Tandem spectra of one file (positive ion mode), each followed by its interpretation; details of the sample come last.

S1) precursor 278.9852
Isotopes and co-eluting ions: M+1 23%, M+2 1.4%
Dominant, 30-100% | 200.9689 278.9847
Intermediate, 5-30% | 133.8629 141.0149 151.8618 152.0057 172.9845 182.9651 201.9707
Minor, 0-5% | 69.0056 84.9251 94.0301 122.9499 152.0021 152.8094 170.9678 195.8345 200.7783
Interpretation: Reads as inorganic or metal-containing ion. Confidence 0.80. RT 6.1 min. Energy setting: 15.

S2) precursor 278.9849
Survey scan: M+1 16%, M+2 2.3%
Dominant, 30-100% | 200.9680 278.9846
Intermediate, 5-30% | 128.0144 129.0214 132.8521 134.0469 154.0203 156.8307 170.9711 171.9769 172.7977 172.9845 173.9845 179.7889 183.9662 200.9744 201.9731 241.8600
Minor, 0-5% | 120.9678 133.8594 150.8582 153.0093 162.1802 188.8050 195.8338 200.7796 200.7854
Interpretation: Reads as inorganic or metal-containing ion. This scan alone may not settle the call. Confidence 0.78. RT 6.2 min. Energy setting: 15.

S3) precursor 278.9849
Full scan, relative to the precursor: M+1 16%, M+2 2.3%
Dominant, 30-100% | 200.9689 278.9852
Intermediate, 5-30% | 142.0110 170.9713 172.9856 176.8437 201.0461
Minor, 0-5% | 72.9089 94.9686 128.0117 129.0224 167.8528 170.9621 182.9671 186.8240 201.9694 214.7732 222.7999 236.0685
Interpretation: Reads as inorganic or metal-containing ion. This scan alone may not settle the call. Confidence 0.78. RT 6.2 min. Energy setting: 15.

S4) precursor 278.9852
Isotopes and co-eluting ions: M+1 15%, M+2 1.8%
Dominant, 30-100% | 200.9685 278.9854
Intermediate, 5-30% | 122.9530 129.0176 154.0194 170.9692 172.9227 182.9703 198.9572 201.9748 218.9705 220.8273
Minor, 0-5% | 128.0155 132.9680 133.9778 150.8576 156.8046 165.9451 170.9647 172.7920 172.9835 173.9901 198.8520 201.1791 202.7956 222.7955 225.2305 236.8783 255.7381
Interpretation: Reads as inorganic or metal-containing ion. This scan alone may not settle the call. Confidence 0.78. RT 6.4 min. Energy setting: 15.

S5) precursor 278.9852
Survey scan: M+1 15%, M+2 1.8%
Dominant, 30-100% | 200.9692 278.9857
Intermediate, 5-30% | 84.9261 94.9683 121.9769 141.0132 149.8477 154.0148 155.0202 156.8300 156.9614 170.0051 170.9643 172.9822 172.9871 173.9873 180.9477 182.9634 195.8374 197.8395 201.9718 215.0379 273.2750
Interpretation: Reads as inorganic or metal-containing ion. This scan alone may not settle the call. Confidence 0.78. RT 6.4 min. Energy setting: 15.

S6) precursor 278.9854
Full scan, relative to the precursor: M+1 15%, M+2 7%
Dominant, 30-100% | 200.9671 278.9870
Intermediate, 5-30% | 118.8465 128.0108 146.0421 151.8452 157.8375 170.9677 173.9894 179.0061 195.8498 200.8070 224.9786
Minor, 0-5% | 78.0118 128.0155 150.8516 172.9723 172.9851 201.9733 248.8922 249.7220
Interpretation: Reads as inorganic or metal-containing ion. This scan alone may not settle the call. Confidence 0.78. RT 6.5 min. Energy setting: 15.

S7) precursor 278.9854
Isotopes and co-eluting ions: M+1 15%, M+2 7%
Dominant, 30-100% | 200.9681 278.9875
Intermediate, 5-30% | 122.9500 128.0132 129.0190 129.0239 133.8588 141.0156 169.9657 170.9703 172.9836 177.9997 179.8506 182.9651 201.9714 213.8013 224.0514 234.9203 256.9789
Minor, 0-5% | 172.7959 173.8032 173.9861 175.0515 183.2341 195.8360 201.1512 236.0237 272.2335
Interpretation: Reads as inorganic or metal-containing ion. Confidence 0.80. RT 6.5 min. Energy setting: 15.

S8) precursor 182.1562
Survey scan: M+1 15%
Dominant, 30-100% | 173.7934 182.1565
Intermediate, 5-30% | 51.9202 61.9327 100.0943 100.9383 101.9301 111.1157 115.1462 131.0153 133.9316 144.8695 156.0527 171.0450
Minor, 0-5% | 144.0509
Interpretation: Not annotated. RT 7.3 min. Energy setting: 15.

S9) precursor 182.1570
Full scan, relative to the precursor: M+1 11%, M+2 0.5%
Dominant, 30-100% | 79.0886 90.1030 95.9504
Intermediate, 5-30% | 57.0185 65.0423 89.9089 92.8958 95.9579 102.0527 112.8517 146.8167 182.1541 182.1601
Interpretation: No confident match or formula. RT 7.3 min. Energy setting: 15.

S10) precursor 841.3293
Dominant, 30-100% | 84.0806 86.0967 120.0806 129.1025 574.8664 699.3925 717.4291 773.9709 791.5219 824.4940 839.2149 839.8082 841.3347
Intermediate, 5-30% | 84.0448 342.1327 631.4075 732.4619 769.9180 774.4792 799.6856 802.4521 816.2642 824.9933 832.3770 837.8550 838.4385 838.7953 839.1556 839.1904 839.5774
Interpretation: No confident match or formula. The spectrum may be mixed. RT 7.6 min. Energy setting: 15.

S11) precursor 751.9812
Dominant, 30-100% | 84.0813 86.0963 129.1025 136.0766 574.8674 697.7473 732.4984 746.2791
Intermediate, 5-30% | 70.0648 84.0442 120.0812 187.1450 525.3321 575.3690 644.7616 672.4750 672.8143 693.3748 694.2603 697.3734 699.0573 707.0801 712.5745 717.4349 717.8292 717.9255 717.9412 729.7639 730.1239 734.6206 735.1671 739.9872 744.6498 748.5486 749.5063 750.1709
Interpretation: Unknown. The spectrum may be mixed. RT 7.6 min. Energy setting: 15.

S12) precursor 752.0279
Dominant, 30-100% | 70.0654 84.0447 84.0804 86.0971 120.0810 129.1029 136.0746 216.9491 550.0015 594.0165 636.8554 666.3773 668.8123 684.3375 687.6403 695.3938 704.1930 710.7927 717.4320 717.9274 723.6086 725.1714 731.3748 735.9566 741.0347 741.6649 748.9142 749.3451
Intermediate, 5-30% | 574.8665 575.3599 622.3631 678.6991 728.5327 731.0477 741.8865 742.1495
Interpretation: Unknown. The spectrum may be mixed. RT 7.7 min. Energy setting: 15.

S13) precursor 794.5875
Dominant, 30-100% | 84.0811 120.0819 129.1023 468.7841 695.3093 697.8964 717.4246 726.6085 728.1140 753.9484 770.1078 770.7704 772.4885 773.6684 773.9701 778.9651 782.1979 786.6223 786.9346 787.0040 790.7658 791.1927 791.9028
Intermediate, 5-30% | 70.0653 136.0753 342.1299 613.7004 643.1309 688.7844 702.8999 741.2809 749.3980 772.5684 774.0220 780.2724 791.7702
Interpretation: Unknown. The spectrum may be mixed. RT 7.7 min. Energy setting: 15.

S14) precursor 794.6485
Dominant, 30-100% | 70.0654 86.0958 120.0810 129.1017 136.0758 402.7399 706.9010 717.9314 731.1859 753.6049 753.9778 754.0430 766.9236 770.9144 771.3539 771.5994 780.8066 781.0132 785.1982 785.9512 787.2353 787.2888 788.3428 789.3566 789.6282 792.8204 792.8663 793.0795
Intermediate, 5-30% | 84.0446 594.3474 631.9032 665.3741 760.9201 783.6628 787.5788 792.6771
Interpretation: Unknown. The spectrum may be mixed. RT 7.8 min. Energy setting: 15.

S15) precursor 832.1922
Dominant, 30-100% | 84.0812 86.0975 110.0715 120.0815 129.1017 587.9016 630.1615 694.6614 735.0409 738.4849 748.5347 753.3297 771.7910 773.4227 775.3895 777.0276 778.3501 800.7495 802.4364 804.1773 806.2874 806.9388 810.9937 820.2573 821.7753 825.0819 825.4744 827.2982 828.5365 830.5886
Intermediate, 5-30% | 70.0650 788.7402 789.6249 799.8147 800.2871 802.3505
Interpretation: Unassigned. The spectrum may be mixed. RT 7.8 min. Energy setting: 15.

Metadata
MS platform: Waters SYNAPT G2-S
